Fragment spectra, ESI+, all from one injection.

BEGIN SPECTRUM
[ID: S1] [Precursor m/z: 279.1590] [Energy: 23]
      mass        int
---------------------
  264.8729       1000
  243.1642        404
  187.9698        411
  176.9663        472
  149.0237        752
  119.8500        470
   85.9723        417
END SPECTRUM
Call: Best ion formula, uncertain: C16H23O4+. Some main peaks are unassigned, so the spectrum may be mixed. RT = 0.7 min

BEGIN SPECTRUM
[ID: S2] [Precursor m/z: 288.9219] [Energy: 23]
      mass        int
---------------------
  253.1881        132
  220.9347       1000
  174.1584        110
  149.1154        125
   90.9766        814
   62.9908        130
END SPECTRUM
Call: Reads as inorganic or metal-containing ion. This scan alone may not settle the call. Confidence 0.78. RT = 0.7 min

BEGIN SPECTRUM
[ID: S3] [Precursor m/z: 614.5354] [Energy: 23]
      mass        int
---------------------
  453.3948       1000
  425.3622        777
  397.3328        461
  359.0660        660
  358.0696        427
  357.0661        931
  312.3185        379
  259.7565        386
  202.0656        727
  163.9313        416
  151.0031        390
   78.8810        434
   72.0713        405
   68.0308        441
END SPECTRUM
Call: Best ion formula, uncertain: C36H72NO6+. RT = 0.7 min

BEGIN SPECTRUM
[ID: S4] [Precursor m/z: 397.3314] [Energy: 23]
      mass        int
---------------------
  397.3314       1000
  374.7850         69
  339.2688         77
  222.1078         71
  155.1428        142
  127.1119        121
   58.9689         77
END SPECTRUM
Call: Best ion formula, uncertain: C24H45O4+. Possibly formed in the source. RT = 0.7 min

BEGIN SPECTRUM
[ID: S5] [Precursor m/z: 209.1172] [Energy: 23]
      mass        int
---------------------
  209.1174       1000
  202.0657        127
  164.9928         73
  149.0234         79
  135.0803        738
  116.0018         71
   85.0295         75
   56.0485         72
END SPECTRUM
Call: Ion C12H17O3+, likely [M+H]+ of C12H16O3; structure open. This scan alone may not settle the call. Confidence 0.72. RT = 0.7 min.
Peak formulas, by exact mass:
- 135.0803 C9H11O+ loss of C3H6O2
- 209.1174 precursor

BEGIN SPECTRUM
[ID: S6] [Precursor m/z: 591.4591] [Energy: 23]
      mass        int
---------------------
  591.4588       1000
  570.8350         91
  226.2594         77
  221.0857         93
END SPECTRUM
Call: Best ion formula, uncertain: C34H64NaO6+. This ion alone may not settle the call. RT = 0.7 min

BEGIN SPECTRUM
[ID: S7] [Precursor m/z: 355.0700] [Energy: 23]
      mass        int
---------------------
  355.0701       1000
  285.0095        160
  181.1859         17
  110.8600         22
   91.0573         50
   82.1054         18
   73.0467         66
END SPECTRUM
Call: Reads as siloxane background ion. Confidence 0.95. RT = 0.8 min

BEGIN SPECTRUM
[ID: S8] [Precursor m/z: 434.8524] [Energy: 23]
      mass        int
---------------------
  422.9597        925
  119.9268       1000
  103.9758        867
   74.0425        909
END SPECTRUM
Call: Reads as inorganic or metal-containing ion. Confidence 0.65. RT = 0.8 min

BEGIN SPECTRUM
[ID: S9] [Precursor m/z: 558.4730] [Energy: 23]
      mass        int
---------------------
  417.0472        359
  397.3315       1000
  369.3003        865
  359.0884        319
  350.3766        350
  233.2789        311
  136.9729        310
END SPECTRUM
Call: Best ion formula, uncertain: C32H64NO6+. RT = 0.8 min.
Peak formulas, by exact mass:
- 369.3003 C22H41O4+
- 397.3315 C24H45O4+

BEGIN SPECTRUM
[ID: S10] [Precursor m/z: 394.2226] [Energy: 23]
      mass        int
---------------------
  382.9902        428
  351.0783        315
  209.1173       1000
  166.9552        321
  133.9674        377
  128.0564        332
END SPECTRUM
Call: Best ion formula, uncertain: C21H32NO6+. This ion alone may not settle the call. Some main peaks are unassigned, so the spectrum may be mixed. RT = 0.8 min

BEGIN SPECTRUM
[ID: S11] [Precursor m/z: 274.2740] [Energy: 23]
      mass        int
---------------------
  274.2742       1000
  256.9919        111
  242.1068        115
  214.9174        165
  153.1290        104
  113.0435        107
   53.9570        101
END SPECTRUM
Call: Best ion formula, uncertain: C16H36NO2+. RT = 0.8 min

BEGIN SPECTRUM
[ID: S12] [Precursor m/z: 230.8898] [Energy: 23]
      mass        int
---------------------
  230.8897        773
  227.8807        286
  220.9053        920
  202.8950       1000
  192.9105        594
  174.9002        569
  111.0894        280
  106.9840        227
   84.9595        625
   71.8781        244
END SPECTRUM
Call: Reads as inorganic or metal-containing ion. Confidence 0.80. RT = 0.8 min

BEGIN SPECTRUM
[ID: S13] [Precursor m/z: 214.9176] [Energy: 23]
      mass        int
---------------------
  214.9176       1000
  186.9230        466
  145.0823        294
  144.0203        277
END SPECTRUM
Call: Reads as inorganic or metal-containing ion. This scan alone may not settle the call. Confidence 0.78. RT = 0.8 min

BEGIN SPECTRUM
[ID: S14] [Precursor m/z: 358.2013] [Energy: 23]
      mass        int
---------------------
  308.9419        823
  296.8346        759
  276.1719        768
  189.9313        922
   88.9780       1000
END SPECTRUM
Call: Best ion formula, uncertain: C21H28NO4+. This scan alone may not settle the call. RT = 0.8 min

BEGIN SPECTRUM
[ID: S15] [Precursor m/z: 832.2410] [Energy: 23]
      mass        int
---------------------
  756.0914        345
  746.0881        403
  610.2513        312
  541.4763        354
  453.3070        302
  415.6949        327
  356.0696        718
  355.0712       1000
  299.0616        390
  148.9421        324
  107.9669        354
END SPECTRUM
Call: Reads as siloxane background ion. This scan alone may not settle the call. Confidence 0.93. RT = 0.8 min

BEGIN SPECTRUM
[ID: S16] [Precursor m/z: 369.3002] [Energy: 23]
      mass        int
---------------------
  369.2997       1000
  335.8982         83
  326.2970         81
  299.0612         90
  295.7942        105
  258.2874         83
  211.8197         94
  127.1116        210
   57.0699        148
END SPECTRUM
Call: Best ion formula, uncertain: C22H41O4+. Possibly formed in the source. RT = 0.8 min

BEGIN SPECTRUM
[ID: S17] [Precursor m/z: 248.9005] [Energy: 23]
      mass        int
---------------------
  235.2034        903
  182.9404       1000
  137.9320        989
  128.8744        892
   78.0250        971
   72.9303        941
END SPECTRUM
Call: Reads as inorganic or metal-containing ion. Confidence 0.65. RT = 0.8 min

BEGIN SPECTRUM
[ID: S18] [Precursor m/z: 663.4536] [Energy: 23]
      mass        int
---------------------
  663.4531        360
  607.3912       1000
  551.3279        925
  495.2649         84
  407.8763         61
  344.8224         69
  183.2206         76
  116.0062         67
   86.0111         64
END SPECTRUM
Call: Likely Tris(2,4-di-tert-butylphenyl)phosphate, CC(C)(C)c1ccc(OP(=O)(Oc2ccc(C(C)(C)C)cc2C(C)(C)C)Oc2ccc(C(C)(C)C)cc2C(C)(C)C)c(C(C)(C)C)c1 (C42H63O4P, [M+H]+). Likely class: Organic phosphoric acids and derivatives. Confidence 0.76. RT = 0.8 min.
Ranked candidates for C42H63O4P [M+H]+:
- Tris(2,4-di-tert-butylphenyl)phosphate, CC(C)(C)c1ccc(OP(=O)(Oc2ccc(C(C)(C)C)cc2C(C)(C)C)Oc2ccc(C(C)(C)C)cc2C(C)(C)C)c(C(C)(C)C)c1 (0.76)
- something else (0.24)
Peak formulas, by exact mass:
- 495.2649 C30H40O4P+
- 551.3279 C34H48O4P+
- 607.3912 C38H56O4P+ loss of C4H8
- 663.4531 precursor

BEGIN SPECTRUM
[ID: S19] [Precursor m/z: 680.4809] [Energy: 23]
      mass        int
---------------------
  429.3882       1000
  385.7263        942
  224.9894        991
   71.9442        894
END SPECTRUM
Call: Best ion formula, uncertain: C42H67NO4P+. This ion alone may not settle the call. Some main peaks are unassigned, so the spectrum may be mixed. RT = 0.8 min

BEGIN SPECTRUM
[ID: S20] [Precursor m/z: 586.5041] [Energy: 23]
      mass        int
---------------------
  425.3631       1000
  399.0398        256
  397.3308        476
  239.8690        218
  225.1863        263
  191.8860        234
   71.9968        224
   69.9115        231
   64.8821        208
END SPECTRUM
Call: Best ion formula, uncertain: C34H68NO6+. RT = 0.8 min

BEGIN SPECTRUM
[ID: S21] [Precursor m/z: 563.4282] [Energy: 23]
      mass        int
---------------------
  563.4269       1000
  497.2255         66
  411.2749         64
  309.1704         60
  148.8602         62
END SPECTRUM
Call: Best ion formula, uncertain: C32H60NaO6+. This ion alone may not settle the call. RT = 0.8 min

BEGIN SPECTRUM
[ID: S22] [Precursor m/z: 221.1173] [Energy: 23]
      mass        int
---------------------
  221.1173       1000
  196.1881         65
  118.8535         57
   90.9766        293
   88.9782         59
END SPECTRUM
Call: Best ion formula, uncertain: C13H17O3+. Possibly formed in the source. The spectrum may be mixed. RT = 0.9 min

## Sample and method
Source: Homo sapiens
MS platform: Thermo Orbitrap Exploris 240
Material: cultured fibroblast cells
Strain: HFF-hTERT fibroblasts
Time: 72 hours post infection
Treatment: HCMV infection (TB40/E-GFP)
Run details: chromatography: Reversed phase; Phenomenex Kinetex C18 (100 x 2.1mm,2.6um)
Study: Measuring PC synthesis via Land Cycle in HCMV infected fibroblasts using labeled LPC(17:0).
